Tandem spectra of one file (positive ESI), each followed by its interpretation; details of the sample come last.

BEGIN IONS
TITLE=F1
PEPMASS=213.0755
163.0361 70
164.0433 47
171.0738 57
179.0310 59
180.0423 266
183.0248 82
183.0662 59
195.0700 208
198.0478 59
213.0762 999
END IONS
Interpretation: Likely formula C10H12O5 ([M+H]+, ion C10H13O5+). RT = 2.9 min

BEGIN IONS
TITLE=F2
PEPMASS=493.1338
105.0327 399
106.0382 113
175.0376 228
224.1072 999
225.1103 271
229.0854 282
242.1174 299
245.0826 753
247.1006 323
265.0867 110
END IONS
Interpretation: Tentative composition C23H25O12+. This scan alone may not settle the call. RT = 2.9 min

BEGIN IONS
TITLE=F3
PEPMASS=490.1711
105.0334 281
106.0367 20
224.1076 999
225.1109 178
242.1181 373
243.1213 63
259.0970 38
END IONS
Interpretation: Tentative composition C24H28NO10+. RT = 2.9 min.
Peak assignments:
105.0334: C7H5O+
224.1076: C15H14NO+
242.1181: C15H16NO2+

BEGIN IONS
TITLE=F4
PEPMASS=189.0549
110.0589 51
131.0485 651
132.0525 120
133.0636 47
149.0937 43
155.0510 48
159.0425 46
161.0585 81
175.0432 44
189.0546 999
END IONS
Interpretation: Composition C11H9O3+; not identified further. This scan alone may not settle the call. RT = 2.9 min.
Structure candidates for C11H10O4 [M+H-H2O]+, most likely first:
8-(hydroxymethyl)-7-methoxy-2H-chromen-2-one, COc1ccc2ccc(=O)oc2c1CO 10%
something else 90%
Peak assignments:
131.0485: C9H7O+ (loss of C2H2O2)
189.0546: C11H9O3+ (precursor)

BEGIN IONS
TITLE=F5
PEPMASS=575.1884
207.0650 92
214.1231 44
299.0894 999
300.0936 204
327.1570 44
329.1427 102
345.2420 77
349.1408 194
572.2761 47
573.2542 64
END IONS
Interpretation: Tentative composition C30H32NaO10+. RT = 2.9 min.
Peak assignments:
207.0650: C11H11O4+
349.1408: C20H22NaO4+

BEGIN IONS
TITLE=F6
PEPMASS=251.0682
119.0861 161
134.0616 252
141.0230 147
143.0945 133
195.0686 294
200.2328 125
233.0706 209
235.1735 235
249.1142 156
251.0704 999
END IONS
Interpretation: No annotation. RT = 2.9 min

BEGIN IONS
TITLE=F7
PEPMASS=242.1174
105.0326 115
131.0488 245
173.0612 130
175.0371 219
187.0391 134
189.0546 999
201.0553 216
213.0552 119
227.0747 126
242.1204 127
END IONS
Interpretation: Composition C15H16NO2+; not identified further. Some main peaks are unassigned, so the spectrum may be mixed. RT = 3.0 min

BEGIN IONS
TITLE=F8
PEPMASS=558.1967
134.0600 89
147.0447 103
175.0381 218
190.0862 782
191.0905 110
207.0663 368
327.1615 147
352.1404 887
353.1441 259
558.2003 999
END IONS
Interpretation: Tentative composition C28H32NO11+. RT = 3.0 min.
Peak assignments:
134.0600: C8H8NO+
147.0447: C9H7O2+
175.0381: C10H7O3+
190.0862: C11H12NO2+
207.0663: C11H11O4+
327.1615: C23H21NO+•
352.1404: C17H22NO7+
558.2003: C28H32NO11+ (precursor)

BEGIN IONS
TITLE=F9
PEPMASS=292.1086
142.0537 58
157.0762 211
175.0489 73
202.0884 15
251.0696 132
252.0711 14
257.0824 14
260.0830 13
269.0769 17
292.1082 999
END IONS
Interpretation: Tentative composition C17H14N3O2+. This scan alone may not settle the call. RT = 3.0 min.
Peak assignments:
157.0762: C10H9N2+
251.0696: C14H9N3O2+•
260.0830: C16H10N3O+ (loss of CH4O)
292.1082: C17H14N3O2+ (precursor)

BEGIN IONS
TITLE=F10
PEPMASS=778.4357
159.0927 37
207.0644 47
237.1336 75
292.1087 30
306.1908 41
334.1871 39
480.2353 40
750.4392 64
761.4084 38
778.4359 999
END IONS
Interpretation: Losses from the precursor: NH3 to 761.4084, CO to 750.4392. RT = 3.0 min

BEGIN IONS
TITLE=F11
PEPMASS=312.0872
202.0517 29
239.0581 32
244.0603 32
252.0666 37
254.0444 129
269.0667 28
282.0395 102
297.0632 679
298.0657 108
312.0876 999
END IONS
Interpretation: Likely formula C17H13NO5 ([M+H]+, ion C17H14NO5+). RT = 3.0 min.
Peak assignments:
244.0603: C13H10NO4+ (loss of C4H4O)
252.0666: C15H10NO3+ (loss of C2H4O2)
254.0444: C14H8NO4+ (loss of C3H6O)
282.0395: C15H8NO5+ (loss of C2H6)
297.0632: C16H11NO5+•
312.0876: C17H14NO5+ (precursor)

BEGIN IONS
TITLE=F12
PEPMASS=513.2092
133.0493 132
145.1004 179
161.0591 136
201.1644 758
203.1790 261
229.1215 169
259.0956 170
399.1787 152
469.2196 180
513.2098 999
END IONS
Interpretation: Likely formula C26H34O9 ([M+Na]+, ion C26H34NaO9+). This scan alone may not settle the call. RT = 3.0 min.
Peak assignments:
133.0493: C5H9O4+
145.1004: C11H13+
161.0591: C10H9O2+
201.1644: C15H21+
203.1790: C15H23+
229.1215: C15H17O2+
469.2196: C25H34NaO7+ (loss of CO2)
513.2098: C26H34NaO9+ (precursor)

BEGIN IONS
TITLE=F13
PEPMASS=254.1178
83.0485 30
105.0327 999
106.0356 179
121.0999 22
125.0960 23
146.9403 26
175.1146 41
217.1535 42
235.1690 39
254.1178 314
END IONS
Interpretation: Composition C16H16NO2+; not identified further. This scan alone may not settle the call. RT = 3.0 min.
Peak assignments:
105.0327: C7H5O+
254.1178: C16H16NO2+ (precursor)

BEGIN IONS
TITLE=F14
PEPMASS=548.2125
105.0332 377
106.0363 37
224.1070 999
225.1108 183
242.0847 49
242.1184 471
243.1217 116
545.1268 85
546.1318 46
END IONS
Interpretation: Tentative composition C27H34NO11+. This ion alone may not settle the call. RT = 3.0 min.
Peak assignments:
105.0332: C7H5O+
224.1070: C15H14NO+
242.1184: C15H16NO2+

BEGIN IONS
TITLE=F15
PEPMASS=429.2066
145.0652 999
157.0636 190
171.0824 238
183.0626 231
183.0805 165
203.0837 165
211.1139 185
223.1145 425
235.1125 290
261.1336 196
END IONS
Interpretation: No annotation. RT = 3.1 min

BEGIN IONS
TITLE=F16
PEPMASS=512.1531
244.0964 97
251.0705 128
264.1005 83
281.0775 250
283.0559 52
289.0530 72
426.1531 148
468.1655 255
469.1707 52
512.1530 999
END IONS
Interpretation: Likely formula C24H27NO10 ([M+Na]+, ion C24H27NNaO10+). RT = 3.1 min.
Peak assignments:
244.0964: C14H14NO3+
251.0705: C16H11O3+
281.0775: C15H14NaO4+
283.0559: C14H12NaO5+
289.0530: C9H14NaO9+
426.1531: C21H25NNaO7+ (loss of C3H2O3)
468.1655: C23H27NNaO8+ (loss of CO2)
512.1530: C24H27NNaO10+ (precursor)

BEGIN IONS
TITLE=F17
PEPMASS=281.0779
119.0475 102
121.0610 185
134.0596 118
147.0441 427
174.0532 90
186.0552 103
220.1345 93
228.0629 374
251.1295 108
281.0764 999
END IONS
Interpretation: Tentative composition C15H14NaO4+. This scan alone may not settle the call. RT = 3.1 min

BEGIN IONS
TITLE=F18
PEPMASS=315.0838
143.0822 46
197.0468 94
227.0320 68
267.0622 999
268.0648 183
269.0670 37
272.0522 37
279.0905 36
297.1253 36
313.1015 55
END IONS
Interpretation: Tentative composition C15H16NaO6+. RT = 3.1 min.
Peak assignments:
227.0320: C11H8NaO4+ (loss of C4H8O2)
267.0622: C14H12NaO4+ (loss of CH4O2)

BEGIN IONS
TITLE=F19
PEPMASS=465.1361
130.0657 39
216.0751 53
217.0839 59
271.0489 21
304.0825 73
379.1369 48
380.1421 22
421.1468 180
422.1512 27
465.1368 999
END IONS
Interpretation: Tentative composition C20H26NaO11+. RT = 3.2 min.
Peak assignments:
216.0751: C11H13NaO3+•
217.0839: C11H14NaO3+
379.1369: C17H24NaO8+ (loss of C3H2O3)
421.1468: C19H26NaO9+ (loss of CO2)
465.1368: C20H26NaO11+ (precursor)

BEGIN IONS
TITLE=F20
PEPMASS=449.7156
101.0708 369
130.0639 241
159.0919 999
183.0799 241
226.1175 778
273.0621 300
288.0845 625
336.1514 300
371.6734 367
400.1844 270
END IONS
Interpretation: Small ions: 101.0708 C4H9N2O+. RT = 3.2 min

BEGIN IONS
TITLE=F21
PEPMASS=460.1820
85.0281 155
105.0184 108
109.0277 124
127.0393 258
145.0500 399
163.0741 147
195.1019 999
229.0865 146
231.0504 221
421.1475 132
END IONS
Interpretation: Likely formula C20H26O11 ([M+NH4]+, ion C20H30NO11+). RT = 3.2 min.
Peak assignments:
85.0281: C4H5O2+
105.0184: C3H5O4+
109.0277: C6H5O2+
127.0393: C6H7O3+
145.0500: C6H9O4+
195.1019: C11H15O3+
229.0865: C14H13O3+
231.0504: C9H11O7+

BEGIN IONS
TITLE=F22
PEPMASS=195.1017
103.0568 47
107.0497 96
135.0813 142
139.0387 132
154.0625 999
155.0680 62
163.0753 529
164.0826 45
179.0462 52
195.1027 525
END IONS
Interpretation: [M+H]+ of C11H14O3; best candidate, uncertain: Methoxyeugenol, C=CCc1cc(OC)c(O)c(OC)c1. RT = 3.2 min.
Structure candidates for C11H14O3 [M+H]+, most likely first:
Methoxyeugenol, C=CCc1cc(OC)c(O)c(OC)c1 54%
something else 46%
Peak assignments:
107.0497: C7H7O+ (loss of C4H8O2)
135.0813: C9H11O+ (loss of C2H4O2)
139.0387: C7H7O3+ (loss of C4H8)
154.0625: C8H10O3+•
163.0753: C10H11O2+ (loss of CH4O)
195.1027: C11H15O3+ (precursor)

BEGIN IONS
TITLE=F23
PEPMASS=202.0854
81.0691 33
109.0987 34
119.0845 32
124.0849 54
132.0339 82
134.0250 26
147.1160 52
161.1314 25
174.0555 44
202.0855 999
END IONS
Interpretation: Tentative composition C7H13ClN5+. RT = 3.3 min

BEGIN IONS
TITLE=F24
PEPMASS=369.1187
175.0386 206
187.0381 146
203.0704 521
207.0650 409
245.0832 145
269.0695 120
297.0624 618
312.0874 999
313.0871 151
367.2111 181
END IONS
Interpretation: Composition C17H21O9+; not identified further. This scan alone may not settle the call. RT = 3.3 min

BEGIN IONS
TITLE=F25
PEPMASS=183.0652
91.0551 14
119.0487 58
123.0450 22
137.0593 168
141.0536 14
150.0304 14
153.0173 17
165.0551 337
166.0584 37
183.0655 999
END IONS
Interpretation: [M+H]+ of C9H10O4; best candidate, uncertain: 3,5-Dihydroxyphenylpropionoic acid, O=C(O)CCc1cc(O)cc(O)c1. RT = 3.3 min.
Structure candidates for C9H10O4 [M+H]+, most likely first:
3,5-Dihydroxyphenylpropionoic acid, O=C(O)CCc1cc(O)cc(O)c1 60%
something else 40%
Peak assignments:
91.0551: C7H7+ (loss of C2H4O4)
119.0487: C8H7O+ (loss of CH2O2 + H2O)
123.0450: C7H7O2+ (loss of C2H4O2)
137.0593: C8H9O2+ (loss of CH2O2)
141.0536: C7H9O3+ (loss of C2H2O)
153.0173: C7H5O4+ (loss of C2H6)
165.0551: C9H9O3+ (loss of H2O)
183.0655: C9H11O4+ (precursor)

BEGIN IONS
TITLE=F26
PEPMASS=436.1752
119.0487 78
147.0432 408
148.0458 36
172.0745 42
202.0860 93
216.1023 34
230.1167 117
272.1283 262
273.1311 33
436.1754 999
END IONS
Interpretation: Likely formula C25H25NO6 ([M+H]+, ion C25H26NO6+). RT = 3.3 min.
Peak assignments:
119.0487: C8H7O+
147.0432: C9H7O2+
202.0860: C12H12NO2+
216.1023: C13H14NO2+
230.1167: C14H16NO2+
272.1283: C16H18NO3+
436.1754: C25H26NO6+ (precursor)

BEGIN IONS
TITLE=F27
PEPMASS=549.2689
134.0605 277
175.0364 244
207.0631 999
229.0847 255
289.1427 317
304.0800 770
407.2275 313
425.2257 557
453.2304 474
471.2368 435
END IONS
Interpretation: Tentative composition C29H41O10+. This scan alone may not settle the call. RT = 3.3 min

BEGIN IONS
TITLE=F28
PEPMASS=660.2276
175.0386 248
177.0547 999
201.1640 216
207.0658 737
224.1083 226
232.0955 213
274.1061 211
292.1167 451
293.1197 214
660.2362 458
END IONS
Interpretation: Likely formula C32H37NO14 ([M+H]+, ion C32H38NO14+). This scan alone may not settle the call. RT = 3.3 min.
Peak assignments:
175.0386: C10H7O3+
177.0547: C10H9O3+
201.1640: C15H21+
207.0658: C11H11O4+
224.1083: C15H14NO+
232.0955: C13H14NO3+
274.1061: C15H16NO4+
292.1167: C15H18NO5+
660.2362: C32H38NO14+ (precursor)

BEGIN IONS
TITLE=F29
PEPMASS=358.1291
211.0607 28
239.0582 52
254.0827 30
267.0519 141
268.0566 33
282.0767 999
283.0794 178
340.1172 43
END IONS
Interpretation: Likely formula C19H19NO6 ([M+H]+, ion C19H20NO6+). RT = 3.3 min.
Peak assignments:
267.0519: C15H9NO4+•
282.0767: C16H12NO4+ (loss of C3H8O2)
340.1172: C19H18NO5+ (loss of H2O)

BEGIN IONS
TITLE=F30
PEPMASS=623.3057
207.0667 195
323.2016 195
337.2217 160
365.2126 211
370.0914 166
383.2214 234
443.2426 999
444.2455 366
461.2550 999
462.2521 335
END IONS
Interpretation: Tentative composition C32H47O12+. This scan alone may not settle the call. RT = 3.4 min.
Peak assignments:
323.2016: C22H27O2+
337.2217: C16H33O7+
365.2126: C24H29O3+
370.0914: C16H18O10+•
383.2214: C24H31O4+
443.2426: C26H35O6+
461.2550: C26H37O7+

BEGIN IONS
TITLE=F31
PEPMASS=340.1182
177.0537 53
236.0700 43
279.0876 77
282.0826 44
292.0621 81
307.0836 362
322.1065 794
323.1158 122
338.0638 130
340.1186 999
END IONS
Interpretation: Likely formula C19H17NO5 ([M+H]+, ion C19H18NO5+). RT = 3.4 min.
Peak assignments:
177.0537: C10H9O3+
236.0700: C15H10NO2+
292.0621: C17H10NO4+ (loss of C2H8O)
307.0836: C18H13NO4+•
322.1065: C19H16NO4+ (loss of H2O)
323.1158: C19H17NO4+•
340.1186: C19H18NO5+ (precursor)

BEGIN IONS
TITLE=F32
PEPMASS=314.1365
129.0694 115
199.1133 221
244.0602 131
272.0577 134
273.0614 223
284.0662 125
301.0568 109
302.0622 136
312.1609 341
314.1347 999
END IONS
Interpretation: Tentative composition C16H21NNaO4+. This ion alone may not settle the call. RT = 3.4 min

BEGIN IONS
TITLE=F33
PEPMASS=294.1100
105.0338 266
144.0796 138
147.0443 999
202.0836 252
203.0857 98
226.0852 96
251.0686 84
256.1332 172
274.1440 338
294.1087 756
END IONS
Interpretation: Tentative composition C16H17NNaO3+. RT = 3.4 min.
Peak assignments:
105.0338: C7H5O+
147.0443: C9H7O2+
202.0836: C10H13NNaO2+ (loss of C6H4O)
251.0686: C14H12NaO3+ (loss of C2H5N)
294.1087: C16H17NNaO3+ (precursor)

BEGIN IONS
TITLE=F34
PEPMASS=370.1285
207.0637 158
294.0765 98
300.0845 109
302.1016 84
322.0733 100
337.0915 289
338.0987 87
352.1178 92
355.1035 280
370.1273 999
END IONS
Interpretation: Likely formula C20H19NO6 ([M+H]+, ion C20H20NO6+). RT = 3.4 min

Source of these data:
Sample origin: Citrus sinensis
Instrument: maXis 4G
Preparation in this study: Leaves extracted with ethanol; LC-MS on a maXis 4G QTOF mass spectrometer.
Method: maXis 4G LC-MS
Extract: ethanol
Material: leaf
Study: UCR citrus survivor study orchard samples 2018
